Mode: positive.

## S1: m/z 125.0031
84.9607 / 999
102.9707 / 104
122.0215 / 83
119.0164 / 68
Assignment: Reads as inorganic or metal-containing ion. A better scan would help confirm this. Estimated probability 0.61. Elutes at 0.7 min.

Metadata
Species: Homo sapiens
Instrument: maXis
Study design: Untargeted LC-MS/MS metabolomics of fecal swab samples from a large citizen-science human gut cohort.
Clinical group: unhealthy (not otherwise specified)
Extract: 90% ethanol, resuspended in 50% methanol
Material: feces
Dataset: AmericanGut3K dataset
Keywords: Fecal
